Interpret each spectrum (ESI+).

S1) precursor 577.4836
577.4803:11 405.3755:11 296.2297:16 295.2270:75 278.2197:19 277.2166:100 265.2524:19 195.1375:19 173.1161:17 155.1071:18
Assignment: Tentative composition C36H65O5+. Estimated probability 0.63. Retention time: 517 s.
Assigned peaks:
155.1071 C9H15O2+
173.1161 C9H17O3+
195.1375 C12H19O2+
265.2524 C18H33O+
277.2166 C18H29O2+
295.2270 C18H31O3+
577.4803 C36H65O5+ (precursor)

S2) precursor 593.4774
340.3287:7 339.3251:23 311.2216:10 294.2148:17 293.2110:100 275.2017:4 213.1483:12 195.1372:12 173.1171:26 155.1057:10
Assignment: Tentative composition C36H65O6+. Estimated probability 0.59. Retention time: 521 s.
Assigned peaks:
155.1057 C9H15O2+
173.1171 C9H17O3+
195.1372 C12H19O2+
213.1483 C12H21O3+
293.2110 C18H29O3+
311.2216 C18H31O4+
339.3251 C22H43O2+

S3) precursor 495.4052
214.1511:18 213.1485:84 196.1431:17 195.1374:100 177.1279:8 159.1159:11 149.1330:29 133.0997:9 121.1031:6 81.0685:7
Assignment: Ranked ion formulas (unconfirmed): C30H55O5+ 0.72. If right, neutral C30H54O5, [M+H]+. Assuming C30H55O5+: peaks explained: 213.1485 C12H21O3+, 195.1374 C12H19O2+, 177.1279 C12H17O+, 159.1159 C12H15+, 149.1330 C11H17+. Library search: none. Retention time: 517 s.

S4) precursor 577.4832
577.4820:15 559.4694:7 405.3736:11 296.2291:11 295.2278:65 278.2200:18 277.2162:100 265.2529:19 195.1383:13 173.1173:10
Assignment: Tentative composition C36H65O5+. Estimated probability 0.63. Retention time: 518 s.
Assigned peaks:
173.1173 C9H17O3+
195.1383 C12H19O2+
265.2529 C18H33O+
277.2162 C18H29O2+
559.4694 C36H63O4+ loss of H2O
577.4820 C36H65O5+ (precursor)

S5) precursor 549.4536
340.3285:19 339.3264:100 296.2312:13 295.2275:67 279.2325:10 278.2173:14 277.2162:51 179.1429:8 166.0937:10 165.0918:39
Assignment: No formula scored well. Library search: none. Retention time: 523 s.

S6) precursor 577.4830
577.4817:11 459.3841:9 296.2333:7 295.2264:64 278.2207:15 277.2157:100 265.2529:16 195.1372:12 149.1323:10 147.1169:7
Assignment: Tentative composition C36H65O5+. Estimated probability 0.63. Retention time: 519 s.
Assigned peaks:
147.1169 C11H15+
149.1323 C11H17+
195.1372 C12H19O2+
265.2529 C18H33O+
277.2157 C18H29O2+
295.2264 C18H31O3+
459.3841 C30H51O3+
577.4817 C36H65O5+ (precursor)

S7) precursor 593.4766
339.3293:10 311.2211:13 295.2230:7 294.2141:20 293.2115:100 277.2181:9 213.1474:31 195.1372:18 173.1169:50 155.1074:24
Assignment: Tentative composition C36H65O6+. Estimated probability 0.59. Retention time: 521 s.
Assigned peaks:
173.1169 C9H17O3+
195.1372 C12H19O2+
213.1474 C12H21O3+
293.2115 C18H29O3+
311.2211 C18H31O4+

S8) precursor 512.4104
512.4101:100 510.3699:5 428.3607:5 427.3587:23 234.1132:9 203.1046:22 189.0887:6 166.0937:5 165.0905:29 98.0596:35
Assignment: Ion formula C33H54NO3+; adduct and structure open. This scan alone may not settle the call. Retention time: 522 s.

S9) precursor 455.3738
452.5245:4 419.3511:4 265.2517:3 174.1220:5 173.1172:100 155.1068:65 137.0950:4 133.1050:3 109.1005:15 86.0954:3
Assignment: Ranked ion formulas (unconfirmed): C27H51O5+ 0.83. If right, neutral C27H50O5, [M+H]+. Assuming C27H51O5+: peaks explained: 173.1172 C9H17O3+, 155.1068 C9H15O2+, 137.0950 C9H13O+, 109.1005 C8H13+. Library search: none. Retention time: 518 s.

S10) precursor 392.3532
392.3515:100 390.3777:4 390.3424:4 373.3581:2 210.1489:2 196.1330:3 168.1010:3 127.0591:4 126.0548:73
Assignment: Tentative composition C25H46NO2+. This scan alone may not settle the call. Estimated probability 0.80. Retention time: 522 s.
Assigned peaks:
126.0548 C6H8NO2+
168.1010 C9H14NO2+
392.3515 C25H46NO2+ (precursor)

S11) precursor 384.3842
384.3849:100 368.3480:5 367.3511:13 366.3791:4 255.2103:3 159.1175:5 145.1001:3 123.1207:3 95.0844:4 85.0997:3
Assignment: Tentative composition C24H50NO2+. Retention time: 520 s.

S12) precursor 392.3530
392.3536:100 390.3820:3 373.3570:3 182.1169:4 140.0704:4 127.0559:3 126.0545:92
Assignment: Tentative composition C25H46NO2+. Estimated probability 0.55. Retention time: 520 s.
Assigned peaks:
126.0545 C6H8NO2+
140.0704 C7H10NO2+
182.1169 C10H16NO2+
392.3536 C25H46NO2+ (precursor)
Ranked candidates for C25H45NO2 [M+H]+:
0.07 3-dodec-1-enyl-1-nonylpyrrolidine-2,5-dione, CCCCCCCCCCC=CC1CC(=O)N(CCCCCCCCC)C1=O
0.04 CCCCCCC(C)(CCCCCC)N1C(=O)C2CCCCCCCC2C1=O
0.89 something else

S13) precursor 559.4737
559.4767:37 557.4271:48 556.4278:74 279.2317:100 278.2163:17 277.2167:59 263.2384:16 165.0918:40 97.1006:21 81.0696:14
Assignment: Tentative composition C36H63O4+. This scan alone may not settle the call. Retention time: 522 s.

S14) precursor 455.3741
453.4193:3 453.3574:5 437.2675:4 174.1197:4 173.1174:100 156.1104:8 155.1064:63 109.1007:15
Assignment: Ranked ion formulas (unconfirmed): C27H51O5+ 0.66. If right, neutral C27H50O5, [M+H]+. Assuming C27H51O5+: main product ions: 173.1174 C9H17O3+, 155.1064 C9H15O2+, 109.1007 C8H13+. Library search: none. Retention time: 519 s.

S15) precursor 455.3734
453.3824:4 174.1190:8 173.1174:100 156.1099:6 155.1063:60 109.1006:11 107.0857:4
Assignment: Ranked ion formulas (unconfirmed): C27H51O5+ 0.85. If right, neutral C27H50O5, [M+H]+. Assuming C27H51O5+: fragments: 173.1174 C9H17O3+, 155.1063 C9H15O2+, 109.1006 C8H13+, 107.0857 C8H11+. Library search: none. Retention time: 517 s.

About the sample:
Organism: Homo sapiens
Acquired on: maXis impact HD
Study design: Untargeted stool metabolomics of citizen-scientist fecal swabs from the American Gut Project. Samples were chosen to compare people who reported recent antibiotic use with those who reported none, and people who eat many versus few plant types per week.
Material: stool (fecal swab)
Method: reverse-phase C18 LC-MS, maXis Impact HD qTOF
Extract: 90% ethanol-water
Data set: American Gut Phase 1 - Metabolomics
